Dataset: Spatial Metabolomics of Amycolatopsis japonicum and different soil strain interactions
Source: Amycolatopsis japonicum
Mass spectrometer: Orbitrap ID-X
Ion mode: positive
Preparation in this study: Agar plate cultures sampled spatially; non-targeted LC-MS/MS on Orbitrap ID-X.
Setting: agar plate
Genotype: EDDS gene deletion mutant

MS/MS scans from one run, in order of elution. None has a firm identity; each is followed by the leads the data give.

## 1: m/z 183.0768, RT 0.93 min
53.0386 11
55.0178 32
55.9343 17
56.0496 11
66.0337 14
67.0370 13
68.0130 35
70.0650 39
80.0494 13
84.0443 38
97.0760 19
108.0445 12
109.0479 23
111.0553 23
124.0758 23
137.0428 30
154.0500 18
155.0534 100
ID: C8H11N2O3+; most likely C8H10N2O3 as [M+H]+. No structure assigned. Confidence 0.85.
Peak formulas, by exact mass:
154.0500 C7H8NO3+
124.0758 C7H10NO+
111.0553 C5H7N2O+
108.0445 C6H6NO+
97.0760 C5H9N2+
84.0443 C4H6NO+
80.0494 C5H6N+
70.0650 C4H8N+
68.0130 C3H2NO+
66.0337 C4H4N+
56.0496 C3H6N+
55.0178 C3H3O+
53.0386 C4H5+
Ranked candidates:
5-Pyridoxolactone, Cc1ncc2c(c1O)COC2=O as [M+NH4]+ 7%
COC(=O)c1noc2c1CCNC2 as [M+H]+ 4%
other 89%

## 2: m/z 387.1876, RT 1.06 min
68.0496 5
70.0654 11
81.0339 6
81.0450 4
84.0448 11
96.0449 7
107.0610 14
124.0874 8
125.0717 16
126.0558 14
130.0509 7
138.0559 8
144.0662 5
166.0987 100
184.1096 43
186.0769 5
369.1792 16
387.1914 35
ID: C16H27N4O7+; most likely C16H26N4O7 as [M+H]+. No structure assigned. Class: Organooxygen compounds. Confidence 0.84.
Peak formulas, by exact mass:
387.1914 C16H27N4O7+ (precursor)
186.0769 C8H12NO4+
166.0987 C10H14O2+•
144.0662 C6H10NO3+
138.0559 C7H8NO2+
126.0558 C6H8NO2+
125.0717 C6H9N2O+
124.0874 C6H10N3+
107.0610 C6H7N2+
96.0449 C5H6NO+
84.0448 C4H6NO+
81.0450 C4H5N2+
81.0339 C5H5O+
70.0654 C4H8N+
68.0496 C4H6N+

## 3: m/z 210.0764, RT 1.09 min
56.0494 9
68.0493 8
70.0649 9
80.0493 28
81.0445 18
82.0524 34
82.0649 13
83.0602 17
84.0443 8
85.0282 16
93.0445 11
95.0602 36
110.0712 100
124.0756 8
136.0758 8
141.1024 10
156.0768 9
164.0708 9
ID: The ion is C10H12NO4+.

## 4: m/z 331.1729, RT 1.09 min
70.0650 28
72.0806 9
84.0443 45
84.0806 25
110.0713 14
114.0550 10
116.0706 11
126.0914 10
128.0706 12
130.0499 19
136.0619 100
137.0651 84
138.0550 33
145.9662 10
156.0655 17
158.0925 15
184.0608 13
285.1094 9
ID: Low-mass fragments fit 158.0925 C6H12N3O2+, 156.0655 C7H10NO3+, 138.0550 C7H8NO2+, 136.0619 C5H6N5+, 130.0499 C5H8NO3+, 128.0706 C6H10NO2+, 126.0914 C7H12NO+, 116.0706 C5H10NO2+, 114.0550 C5H8NO2+, 110.0713 C5H8N3+, 84.0806 C5H10N+, 84.0443 C4H6NO+, 72.0806 C4H10N+, 70.0650 C4H8N+. Formula: undetermined. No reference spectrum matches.

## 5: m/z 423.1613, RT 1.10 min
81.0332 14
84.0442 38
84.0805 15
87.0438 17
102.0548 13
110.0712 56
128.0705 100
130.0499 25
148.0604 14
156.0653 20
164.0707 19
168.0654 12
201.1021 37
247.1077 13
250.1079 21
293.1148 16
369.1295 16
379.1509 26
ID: Neutral losses: 3 H2O to 369.1295. Low-mass fragments fit 168.0654 C8H10NO3+, 156.0653 C7H10NO3+, 148.0604 C5H10NO4+, 130.0499 C5H8NO3+, 128.0705 C6H10NO2+, 110.0712 C5H8N3+, 102.0548 C4H8NO2+, 87.0438 C4H7O2+, 84.0805 C5H10N+, 84.0442 C4H6NO+, 81.0332 C5H5O+. Formula: undetermined. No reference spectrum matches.

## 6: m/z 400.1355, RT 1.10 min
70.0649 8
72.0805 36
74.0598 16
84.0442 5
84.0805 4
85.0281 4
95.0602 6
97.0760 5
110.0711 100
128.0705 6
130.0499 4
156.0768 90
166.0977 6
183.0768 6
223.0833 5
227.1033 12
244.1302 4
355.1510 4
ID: Candidate ion formulas, none certain: C16H22N3O9+ (score 0.84, explains 97%). Top candidate: [M+H]+ of C16H21N3O9. If C16H22N3O9+: fragment formulas: 227.1033 C10H15N2O4+, 183.0768 C8H11N2O3+, 166.0977 C8H12N3O+, 156.0768 C6H10N3O2+, 130.0499 C5H8NO3+, 128.0705 C6H10NO2+, 110.0711 C5H8N3+, 97.0760 C5H9N2+, 95.0602 C5H7N2+, 84.0805 C5H10N+, 84.0442 C4H6NO+, 74.0598 C3H8NO+, 72.0805 C4H10N+, 70.0649 C4H8N+. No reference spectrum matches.

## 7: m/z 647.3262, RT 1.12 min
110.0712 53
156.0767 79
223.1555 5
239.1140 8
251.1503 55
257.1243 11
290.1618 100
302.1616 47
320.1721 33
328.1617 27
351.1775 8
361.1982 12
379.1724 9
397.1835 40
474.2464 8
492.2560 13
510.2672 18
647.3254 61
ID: Tentatively Streptamidine, CC(C)CC1NC(=O)C(Cc2cnc[nH]2)N=C1NC(CO)C(=O)NC(C)C(=O)NC(C(=O)NC(Cc1cnc[nH]1)C(=O)O)C(C)O or a related isomer (C28H42N10O8, [M+H]+). Class: Polypeptides. Confidence 0.51.
Peak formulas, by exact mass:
647.3254 C28H43N10O8+ (precursor)
510.2672 C22H36N7O7+
492.2560 C22H34N7O6+
474.2464 C22H32N7O5+
361.1982 C17H25N6O3+
351.1775 C15H23N6O4+
320.1721 C15H22N5O3+
302.1616 C15H20N5O2+
290.1618 C14H20N5O2+
257.1243 C10H17N4O4+
251.1503 C12H19N4O2+
239.1140 C10H15N4O3+
223.1555 C11H19N4O+
156.0767 C6H10N3O2+
110.0712 C5H8N3+
Ranked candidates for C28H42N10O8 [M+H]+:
Streptamidine, CC(C)CC1NC(=O)C(Cc2cnc[nH]2)N=C1NC(CO)C(=O)NC(C)C(=O)NC(C(=O)NC(Cc1cnc[nH]1)C(=O)O)C(C)O 36%
other 64%

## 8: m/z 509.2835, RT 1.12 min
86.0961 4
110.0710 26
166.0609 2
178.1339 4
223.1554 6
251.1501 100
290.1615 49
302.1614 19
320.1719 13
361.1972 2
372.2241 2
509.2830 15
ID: Best ion formula, uncertain: C22H37N8O6+. Another ion of the same compound would help confirm this. Confidence 0.81.
Peak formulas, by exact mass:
509.2830 C22H37N8O6+ (precursor)
320.1719 C15H22N5O3+
302.1614 C15H20N5O2+
290.1615 C14H20N5O2+
251.1501 C12H19N4O2+
223.1554 C11H19N4O+
110.0710 C5H8N3+

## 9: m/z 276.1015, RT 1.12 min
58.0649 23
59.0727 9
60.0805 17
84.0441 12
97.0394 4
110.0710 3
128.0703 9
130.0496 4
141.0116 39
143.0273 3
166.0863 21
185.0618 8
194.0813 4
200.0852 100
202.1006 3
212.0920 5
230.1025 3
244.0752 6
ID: Candidate ion formulas, none certain: C10H18N3O4S+ (score 0.80, explains 97%). Top candidate: [M+H]+ of C10H17N3O4S. If C10H18N3O4S+: main product ions: 244.0752 C9H14N3O3S+, 212.0920 C10H14NO4+, 200.0852 C8H14N3OS+, 194.0813 C10H12NO3+, 166.0863 C9H12NO2+, 141.0116 C5H5N2OS+, 128.0703 C6H10NO2+, 97.0394 C4H5N2O+, 84.0441 C4H6NO+, 60.0805 C3H10N+, 58.0649 C3H8N+. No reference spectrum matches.

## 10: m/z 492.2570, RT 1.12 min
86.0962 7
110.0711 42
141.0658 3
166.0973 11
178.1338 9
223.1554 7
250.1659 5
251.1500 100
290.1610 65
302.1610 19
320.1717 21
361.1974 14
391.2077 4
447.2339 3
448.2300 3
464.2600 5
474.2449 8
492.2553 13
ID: Best ion formula, uncertain: C22H34N7O6+. Confidence 0.84.
Peak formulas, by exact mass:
492.2553 C22H34N7O6+ (precursor)
474.2449 C22H32N7O5+
464.2600 C21H34N7O5+
391.2077 C18H27N6O4+
361.1974 C17H25N6O3+
320.1717 C15H22N5O3+
302.1610 C15H20N5O2+
290.1610 C14H20N5O2+
251.1500 C12H19N4O2+
250.1659 C12H20N5O+
223.1554 C11H19N4O+
178.1338 C10H16N3+
166.0973 C8H12N3O+
110.0711 C5H8N3+
86.0962 C5H12N+

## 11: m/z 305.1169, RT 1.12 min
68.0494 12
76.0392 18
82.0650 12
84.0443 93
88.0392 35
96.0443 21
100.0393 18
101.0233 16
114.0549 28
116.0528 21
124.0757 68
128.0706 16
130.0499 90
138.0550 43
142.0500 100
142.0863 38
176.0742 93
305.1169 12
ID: Best ion formula, uncertain: C12H21N2O5S+. Confidence 0.77.
Peak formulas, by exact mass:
305.1169 C12H21N2O5S+ (precursor)
176.0742 C7H14NO2S+
142.0863 C7H12NO2+
142.0500 C6H8NO3+
138.0550 C7H8NO2+
130.0499 C5H8NO3+
128.0706 C6H10NO2+
124.0757 C7H10NO+
116.0528 C5H10NS+
114.0549 C5H8NO2+
101.0233 C4H5O3+
100.0393 C4H6NO2+
96.0443 C5H6NO+
88.0392 C3H6NO2+
84.0443 C4H6NO+
82.0650 C5H8N+
76.0392 C2H6NO2+
68.0494 C4H6N+

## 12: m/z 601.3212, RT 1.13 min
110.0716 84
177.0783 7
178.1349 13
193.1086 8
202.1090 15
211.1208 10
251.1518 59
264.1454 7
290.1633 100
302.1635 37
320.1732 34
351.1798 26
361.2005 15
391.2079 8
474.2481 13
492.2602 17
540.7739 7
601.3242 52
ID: Low-mass fragments fit 110.0716 C5H8N3+. Formula: undetermined. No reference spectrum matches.

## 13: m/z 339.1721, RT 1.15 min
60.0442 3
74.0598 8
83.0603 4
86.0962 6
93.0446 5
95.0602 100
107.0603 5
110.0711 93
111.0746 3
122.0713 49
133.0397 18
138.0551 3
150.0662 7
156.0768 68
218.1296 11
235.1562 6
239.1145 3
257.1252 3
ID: Low-mass fragments fit 122.0713 C6H8N3+, 110.0711 C5H8N3+, 95.0602 C5H7N2+, 86.0962 C5H12N+, 74.0598 C3H8NO+. Formula: undetermined. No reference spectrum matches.

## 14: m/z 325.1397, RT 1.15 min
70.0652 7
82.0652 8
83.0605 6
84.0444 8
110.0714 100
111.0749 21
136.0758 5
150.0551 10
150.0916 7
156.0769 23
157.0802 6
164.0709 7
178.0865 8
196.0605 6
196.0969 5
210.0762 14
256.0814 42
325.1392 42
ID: Low-mass fragments fit 156.0769 C6H10N3O2+, 150.0916 C9H12NO+, 110.0714 C5H8N3+, 84.0444 C4H6NO+, 83.0605 C4H7N2+, 82.0652 C5H8N+, 70.0652 C4H8N+. Formula: undetermined. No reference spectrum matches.

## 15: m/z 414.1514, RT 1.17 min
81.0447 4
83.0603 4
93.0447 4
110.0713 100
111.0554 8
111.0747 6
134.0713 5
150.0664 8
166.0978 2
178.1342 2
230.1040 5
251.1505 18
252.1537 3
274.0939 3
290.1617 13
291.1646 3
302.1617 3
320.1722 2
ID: Best ion formula, uncertain: C17H24N3O9+. Class: Carboxylic acids and derivatives. Confidence 0.63.
Peak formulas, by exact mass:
290.1617 C16H22N2O3+•
150.0664 C7H8N3O+
134.0713 C7H8N3+
111.0554 C5H7N2O+
110.0713 C5H8N3+
83.0603 C4H7N2+

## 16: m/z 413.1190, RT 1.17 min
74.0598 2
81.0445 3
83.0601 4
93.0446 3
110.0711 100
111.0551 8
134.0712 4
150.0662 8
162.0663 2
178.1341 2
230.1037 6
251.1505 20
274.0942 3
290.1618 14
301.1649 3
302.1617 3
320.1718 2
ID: Low-mass fragments fit 111.0551 C5H7N2O+, 110.0711 C5H8N3+. Formula: undetermined. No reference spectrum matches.

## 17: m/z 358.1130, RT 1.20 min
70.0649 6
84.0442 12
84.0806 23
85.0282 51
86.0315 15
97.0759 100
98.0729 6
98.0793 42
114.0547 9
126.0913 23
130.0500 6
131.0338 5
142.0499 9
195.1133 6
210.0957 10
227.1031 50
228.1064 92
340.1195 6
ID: Low-mass fragments fit 142.0499 C6H8NO3+, 131.0338 C5H7O4+, 130.0500 C5H8NO3+, 126.0913 C7H12NO+, 114.0547 C5H8NO2+, 97.0759 C5H9N2+, 85.0282 C4H5O2+, 84.0806 C5H10N+, 84.0442 C4H6NO+, 70.0649 C4H8N+. Formula: undetermined. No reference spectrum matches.

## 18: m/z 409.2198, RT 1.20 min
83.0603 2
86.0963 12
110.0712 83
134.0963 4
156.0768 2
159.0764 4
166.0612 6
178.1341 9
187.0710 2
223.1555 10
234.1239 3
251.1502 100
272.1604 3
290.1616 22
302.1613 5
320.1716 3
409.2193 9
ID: Best ion formula, uncertain: C18H29N6O5+. Confidence 0.58.
Peak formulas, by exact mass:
409.2193 C18H29N6O5+ (precursor)
302.1613 C15H20N5O2+
290.1616 C14H20N5O2+
251.1502 C12H19N4O2+
223.1555 C11H19N4O+
178.1341 C10H16N3+
166.0612 C7H8N3O2+
134.0963 C9H12N+
110.0712 C5H8N3+
86.0963 C5H12N+

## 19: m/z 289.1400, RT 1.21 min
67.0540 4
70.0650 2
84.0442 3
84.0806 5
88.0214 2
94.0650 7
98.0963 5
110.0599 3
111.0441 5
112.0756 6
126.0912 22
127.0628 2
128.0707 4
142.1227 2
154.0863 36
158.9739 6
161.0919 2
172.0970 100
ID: C12H21N2O6+; most likely C12H20N2O6 as [M+H]+. No structure assigned. Class: Carboxylic acids and derivatives. Confidence 0.78.
Peak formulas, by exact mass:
172.0970 C8H14NO3+
154.0863 C8H12NO2+
126.0912 C7H12NO+
112.0756 C6H10NO+
111.0441 C6H7O2+
98.0963 C6H12N+
94.0650 C6H8N+
84.0806 C5H10N+
67.0540 C5H7+

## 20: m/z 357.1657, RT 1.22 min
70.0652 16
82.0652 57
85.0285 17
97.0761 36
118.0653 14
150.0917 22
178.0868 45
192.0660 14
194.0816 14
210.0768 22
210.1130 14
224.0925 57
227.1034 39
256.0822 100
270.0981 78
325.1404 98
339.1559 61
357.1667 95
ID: C16H25N2O7+; most likely C16H24N2O7 as [M+H]+. No structure assigned. Confidence 0.79.
Peak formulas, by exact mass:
357.1667 C16H25N2O7+ (precursor)
339.1559 C16H23N2O6+
325.1404 C15H21N2O6+
270.0981 C12H16NO6+
256.0822 C11H14NO6+
227.1034 C10H15N2O4+
224.0925 C11H14NO4+
210.1130 C11H16NO3+
210.0768 C10H12NO4+
194.0816 C10H12NO3+
192.0660 C10H10NO3+
178.0868 C10H12NO2+
150.0917 C9H12NO+
118.0653 C8H8N+
97.0761 C5H9N2+
85.0285 C4H5O2+
82.0652 C5H8N+
70.0652 C4H8N+

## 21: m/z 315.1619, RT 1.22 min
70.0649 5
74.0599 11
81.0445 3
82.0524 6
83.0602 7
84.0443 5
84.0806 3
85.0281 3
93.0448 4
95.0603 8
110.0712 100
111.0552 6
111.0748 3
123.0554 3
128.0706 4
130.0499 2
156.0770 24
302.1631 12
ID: Low-mass fragments fit 156.0770 C6H10N3O2+, 111.0552 C5H7N2O+, 110.0712 C5H8N3+, 95.0603 C5H7N2+, 84.0443 C4H6NO+, 83.0602 C4H7N2+, 74.0599 C3H8NO+. Formula: undetermined. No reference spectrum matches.

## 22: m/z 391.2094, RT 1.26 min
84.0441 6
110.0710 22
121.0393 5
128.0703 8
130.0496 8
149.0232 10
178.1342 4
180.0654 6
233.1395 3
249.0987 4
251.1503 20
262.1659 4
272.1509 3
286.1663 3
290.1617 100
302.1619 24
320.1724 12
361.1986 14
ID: Best ion formula, uncertain: C20H32NaO6+. This spectrum alone may not be enough to confirm it.

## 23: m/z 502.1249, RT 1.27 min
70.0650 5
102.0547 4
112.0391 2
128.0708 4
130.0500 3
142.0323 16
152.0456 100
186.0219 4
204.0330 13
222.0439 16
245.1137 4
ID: Low-mass fragments fit 152.0456 C6H6N3O2+, 70.0650 C4H8N+. Formula: undetermined. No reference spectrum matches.

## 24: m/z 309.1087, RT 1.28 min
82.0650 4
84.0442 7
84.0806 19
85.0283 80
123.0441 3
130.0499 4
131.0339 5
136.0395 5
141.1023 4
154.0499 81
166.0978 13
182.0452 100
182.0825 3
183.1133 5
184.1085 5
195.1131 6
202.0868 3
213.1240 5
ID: Best ion formula, uncertain: C14H17N2O6+. Another ion of the same compound would help confirm this. Confidence 0.66.
Peak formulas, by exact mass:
195.1131 C10H15N2O2+
182.0452 C8H8NO4+
154.0499 C7H8NO3+
136.0395 C7H6NO2+
131.0339 C5H7O4+
130.0499 C5H8NO3+
85.0283 C4H5O2+
84.0806 C5H10N+
84.0442 C4H6NO+

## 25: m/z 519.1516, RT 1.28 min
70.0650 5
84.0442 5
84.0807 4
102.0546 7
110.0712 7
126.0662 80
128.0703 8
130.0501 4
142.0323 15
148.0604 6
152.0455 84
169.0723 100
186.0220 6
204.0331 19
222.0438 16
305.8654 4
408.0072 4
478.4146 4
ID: Low-mass fragments fit 169.0723 C6H9N4O2+, 152.0455 C6H6N3O2+, 148.0604 C5H10NO4+, 128.0703 C6H10NO2+, 126.0662 C5H8N3O+, 110.0712 C5H8N3+, 102.0546 C4H8NO2+, 84.0442 C4H6NO+, 70.0650 C4H8N+. Formula: undetermined. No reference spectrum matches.
